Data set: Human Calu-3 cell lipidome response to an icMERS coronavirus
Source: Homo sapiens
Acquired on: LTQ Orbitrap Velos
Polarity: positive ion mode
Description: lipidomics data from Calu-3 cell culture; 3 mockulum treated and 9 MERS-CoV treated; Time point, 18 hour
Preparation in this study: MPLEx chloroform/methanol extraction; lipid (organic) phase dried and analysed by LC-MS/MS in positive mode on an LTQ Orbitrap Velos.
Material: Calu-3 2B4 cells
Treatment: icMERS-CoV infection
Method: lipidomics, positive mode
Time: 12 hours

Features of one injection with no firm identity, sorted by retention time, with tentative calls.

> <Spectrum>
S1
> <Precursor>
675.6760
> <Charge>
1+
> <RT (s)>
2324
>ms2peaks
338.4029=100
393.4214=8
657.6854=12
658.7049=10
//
Best ion formula, uncertain: C44H87N2O2+. Another ion of the same compound would help confirm this. Much of the strong signal is not assigned to this ion.

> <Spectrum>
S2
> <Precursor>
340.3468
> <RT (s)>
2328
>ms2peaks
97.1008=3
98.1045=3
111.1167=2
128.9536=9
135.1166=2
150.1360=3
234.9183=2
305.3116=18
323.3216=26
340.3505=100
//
Losses from the precursor: NH3 to 323.3216. Low-mass fragments fit 135.1166 C10H15+, 111.1167 C8H15+, 97.1008 C7H13+.

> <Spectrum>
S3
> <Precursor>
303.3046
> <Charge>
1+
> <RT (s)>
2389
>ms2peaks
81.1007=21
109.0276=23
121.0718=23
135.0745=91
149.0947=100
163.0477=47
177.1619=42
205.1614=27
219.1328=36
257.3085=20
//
Composition C22H39+; not identified further. This scan alone may not settle the call. Much of the strong signal is not assigned to this ion.

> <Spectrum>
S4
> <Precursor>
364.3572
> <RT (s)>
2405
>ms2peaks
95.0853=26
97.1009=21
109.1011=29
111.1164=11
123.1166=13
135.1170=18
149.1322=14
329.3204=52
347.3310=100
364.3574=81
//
A weak lead: FA 24:2 amide, C24H45NO, [M+H]+.
Assigned peaks: 95.0853: C7H11+ | 97.1009: C7H13+ | 109.1011: C8H13+ | 111.1164: C8H15+ | 123.1166: C9H15+ | 135.1170: C10H15+ | 149.1322: C11H17+ | 329.3204: C24H41+ (loss of H2O + NH3) | 347.3310: C24H43O+ (loss of NH3) | 364.3574: C24H46NO+ (precursor)

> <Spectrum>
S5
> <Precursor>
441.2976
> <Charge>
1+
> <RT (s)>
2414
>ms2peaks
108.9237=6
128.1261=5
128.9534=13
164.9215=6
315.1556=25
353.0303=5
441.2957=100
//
Best ion formula, uncertain: C26H42NaO4+.

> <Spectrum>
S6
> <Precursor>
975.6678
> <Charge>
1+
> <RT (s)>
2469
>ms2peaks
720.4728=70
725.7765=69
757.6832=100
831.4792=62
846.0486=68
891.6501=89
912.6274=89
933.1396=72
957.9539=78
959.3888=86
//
Best ion formula, uncertain: C58H91N2O10+. Another ion of the same compound would help confirm this.

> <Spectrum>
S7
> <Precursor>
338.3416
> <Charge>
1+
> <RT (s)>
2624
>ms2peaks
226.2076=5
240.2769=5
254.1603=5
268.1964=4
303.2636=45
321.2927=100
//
Composition C22H44NO+; not identified further. This scan alone may not settle the call. Much of the strong signal is not assigned to this ion.

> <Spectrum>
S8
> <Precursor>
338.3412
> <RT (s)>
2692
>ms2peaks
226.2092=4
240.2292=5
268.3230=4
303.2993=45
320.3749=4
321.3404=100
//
Best ion formula, uncertain: C22H44NO+.

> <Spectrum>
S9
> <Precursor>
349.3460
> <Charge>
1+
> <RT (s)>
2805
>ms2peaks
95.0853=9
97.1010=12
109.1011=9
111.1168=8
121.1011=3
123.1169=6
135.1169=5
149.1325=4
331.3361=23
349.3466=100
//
Probably FA 24:1, C24H46O2, as [M+H-H2O]+.
Assigned peaks: 95.0853: C7H11+ | 97.1010: C7H13+ | 109.1011: C8H13+ | 111.1168: C8H15+ | 121.1011: C9H13+ | 123.1169: C9H15+ | 135.1169: C10H15+ | 149.1325: C11H17+ | 331.3361: C24H43+ (loss of H2O) | 349.3466: C24H45O+ (precursor)

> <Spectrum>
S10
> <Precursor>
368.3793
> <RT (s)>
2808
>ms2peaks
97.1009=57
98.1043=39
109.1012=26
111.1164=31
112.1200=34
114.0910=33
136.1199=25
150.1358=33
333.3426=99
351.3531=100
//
Losses from the precursor: NH3 to 351.3531, H2O + NH3 to 333.3426. Low-mass fragments fit 111.1164 C8H15+, 109.1012 C8H13+, 97.1009 C7H13+.

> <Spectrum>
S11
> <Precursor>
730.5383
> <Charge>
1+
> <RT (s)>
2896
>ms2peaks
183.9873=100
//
Best ion formula, uncertain: C40H77NO8P+.

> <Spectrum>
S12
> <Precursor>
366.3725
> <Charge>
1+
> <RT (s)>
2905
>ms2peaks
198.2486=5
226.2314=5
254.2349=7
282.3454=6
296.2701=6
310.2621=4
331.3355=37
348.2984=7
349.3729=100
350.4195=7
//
Composition C24H48NO+; not identified further. This scan alone may not settle the call.

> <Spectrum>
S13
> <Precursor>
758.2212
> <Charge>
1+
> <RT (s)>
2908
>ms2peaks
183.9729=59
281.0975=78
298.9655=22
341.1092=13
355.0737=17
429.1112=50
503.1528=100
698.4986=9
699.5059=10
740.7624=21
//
Reads as siloxane background ion. This scan alone may not settle the call.

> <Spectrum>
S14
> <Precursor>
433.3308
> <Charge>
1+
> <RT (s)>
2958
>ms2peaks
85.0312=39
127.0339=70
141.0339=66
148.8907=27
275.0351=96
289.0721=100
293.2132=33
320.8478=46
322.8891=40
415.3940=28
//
Best ion formula, uncertain: C27H45O4+. Much of the strong signal is not assigned to this ion.

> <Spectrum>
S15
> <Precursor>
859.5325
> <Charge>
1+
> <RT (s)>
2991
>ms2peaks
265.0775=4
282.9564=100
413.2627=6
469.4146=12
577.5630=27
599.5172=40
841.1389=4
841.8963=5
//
Best ion formula, uncertain: C43H81NaO13P+. This scan alone may not settle the call.

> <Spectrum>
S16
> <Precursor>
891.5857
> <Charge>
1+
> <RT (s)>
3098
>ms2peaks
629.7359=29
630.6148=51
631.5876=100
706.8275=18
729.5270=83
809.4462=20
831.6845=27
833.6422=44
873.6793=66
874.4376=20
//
Best ion formula, uncertain: C47H86O13P+. The selected precursor is its M+2 isotope peak.

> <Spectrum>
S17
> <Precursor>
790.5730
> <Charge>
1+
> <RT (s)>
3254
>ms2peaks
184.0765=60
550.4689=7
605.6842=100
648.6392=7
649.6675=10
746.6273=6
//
Best ion formula, uncertain: C46H81NO7P+. Much of the strong signal is not assigned to this ion.

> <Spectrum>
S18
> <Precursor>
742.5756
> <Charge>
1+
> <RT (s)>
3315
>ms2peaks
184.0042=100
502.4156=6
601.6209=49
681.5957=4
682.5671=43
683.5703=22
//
Best ion formula, uncertain: C42H81NO7P+. This scan alone may not settle the call.

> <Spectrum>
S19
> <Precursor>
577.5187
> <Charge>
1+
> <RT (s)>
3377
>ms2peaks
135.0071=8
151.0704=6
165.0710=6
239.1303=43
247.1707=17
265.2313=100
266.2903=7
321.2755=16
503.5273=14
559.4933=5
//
Composition C37H69O4+; not identified further. This scan alone may not settle the call.

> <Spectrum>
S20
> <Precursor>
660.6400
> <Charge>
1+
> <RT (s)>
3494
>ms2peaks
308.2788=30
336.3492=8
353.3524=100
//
Best ion formula, uncertain: C42H82N3O2+. This scan alone may not settle the call.
Assigned peaks: 353.3524: C22H45N2O+
Candidates, with the chance of each: dimethyl-bis[2-[[(Z)-octadec-9-enoyl]amino]ethyl]azanium, CCCCCCCCC=CCCCCCCCC(=O)NCC[N+](C)(C)CCNC(=O)CCCCCCCC=CCCCCCCCC as [M]+, p=0.15 | CCCCCCCCC=CCCCCCCCC(=O)NCCN(CC)CCNC(=O)CCCCCCCC=CCCCCCCCC as [M+H]+, p=0.03 | something else, p=0.82

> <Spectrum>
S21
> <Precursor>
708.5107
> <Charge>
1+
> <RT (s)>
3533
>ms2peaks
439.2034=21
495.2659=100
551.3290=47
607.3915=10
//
Candidate ion formulas, none certain: C44H71NO4P+ 0.16.

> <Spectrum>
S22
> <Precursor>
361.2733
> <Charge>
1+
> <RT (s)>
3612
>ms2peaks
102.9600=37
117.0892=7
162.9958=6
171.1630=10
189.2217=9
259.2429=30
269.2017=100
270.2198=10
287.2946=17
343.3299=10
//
Best ion formula, uncertain: C23H37O3+. Much of the strong signal is not assigned to this ion.

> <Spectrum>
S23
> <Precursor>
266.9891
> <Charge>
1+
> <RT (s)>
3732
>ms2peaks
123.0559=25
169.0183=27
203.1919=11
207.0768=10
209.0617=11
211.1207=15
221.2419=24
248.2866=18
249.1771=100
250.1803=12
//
Reads as inorganic or metal-containing ion. This scan alone may not settle the call.

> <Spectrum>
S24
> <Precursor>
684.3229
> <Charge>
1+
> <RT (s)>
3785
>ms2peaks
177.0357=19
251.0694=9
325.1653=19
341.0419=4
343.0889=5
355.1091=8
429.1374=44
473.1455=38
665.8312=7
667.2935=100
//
Reads as siloxane background ion. This scan alone may not settle the call.

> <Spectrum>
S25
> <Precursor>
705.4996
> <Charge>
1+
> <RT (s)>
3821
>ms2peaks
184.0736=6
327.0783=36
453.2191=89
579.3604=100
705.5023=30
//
Candidate ion formulas, none certain: C45H70O4P+ 0.22.

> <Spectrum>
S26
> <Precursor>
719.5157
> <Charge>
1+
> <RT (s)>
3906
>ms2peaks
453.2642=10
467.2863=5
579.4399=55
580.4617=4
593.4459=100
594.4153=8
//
Best ion formula, uncertain: C46H72O4P+. This scan alone may not settle the call.

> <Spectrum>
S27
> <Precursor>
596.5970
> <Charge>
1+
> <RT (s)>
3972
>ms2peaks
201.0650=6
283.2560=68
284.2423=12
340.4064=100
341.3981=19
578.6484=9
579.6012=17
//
Best ion formula, uncertain: C38H78NO3+.

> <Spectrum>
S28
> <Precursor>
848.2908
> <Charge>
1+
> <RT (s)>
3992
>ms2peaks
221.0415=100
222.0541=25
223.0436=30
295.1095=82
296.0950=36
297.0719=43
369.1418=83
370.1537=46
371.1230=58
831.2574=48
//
Reads as siloxane background ion. This scan alone may not settle the call.

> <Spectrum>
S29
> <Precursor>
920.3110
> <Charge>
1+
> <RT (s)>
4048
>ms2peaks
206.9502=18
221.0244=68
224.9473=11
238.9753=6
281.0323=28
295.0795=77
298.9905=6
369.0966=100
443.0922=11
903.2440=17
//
Reads as siloxane background ion. This scan alone may not settle the call.

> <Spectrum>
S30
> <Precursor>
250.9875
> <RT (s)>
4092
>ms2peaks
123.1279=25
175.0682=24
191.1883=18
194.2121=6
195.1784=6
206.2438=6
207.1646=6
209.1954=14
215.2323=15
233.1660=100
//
Reads as inorganic or metal-containing ion. This scan alone may not settle the call.

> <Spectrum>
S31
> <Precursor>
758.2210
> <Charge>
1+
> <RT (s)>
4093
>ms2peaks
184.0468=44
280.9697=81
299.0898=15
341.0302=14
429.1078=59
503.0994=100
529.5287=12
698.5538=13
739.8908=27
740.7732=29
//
Reads as siloxane background ion. This scan alone may not settle the call.

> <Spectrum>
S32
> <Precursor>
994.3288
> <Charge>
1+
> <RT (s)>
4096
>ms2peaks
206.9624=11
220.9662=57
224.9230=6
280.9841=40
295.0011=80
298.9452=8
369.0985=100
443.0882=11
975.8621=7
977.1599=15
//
Reads as siloxane background ion. This scan alone may not settle the call.

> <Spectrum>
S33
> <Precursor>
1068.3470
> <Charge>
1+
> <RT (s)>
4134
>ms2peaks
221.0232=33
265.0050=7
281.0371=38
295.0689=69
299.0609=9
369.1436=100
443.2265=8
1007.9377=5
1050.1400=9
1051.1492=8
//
Reads as siloxane background ion. This scan alone may not settle the call.

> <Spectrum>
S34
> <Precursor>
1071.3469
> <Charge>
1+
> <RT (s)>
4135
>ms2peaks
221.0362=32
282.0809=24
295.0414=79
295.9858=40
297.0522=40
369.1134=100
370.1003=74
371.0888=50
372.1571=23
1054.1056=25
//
Reads as siloxane background ion. This scan alone may not settle the call.
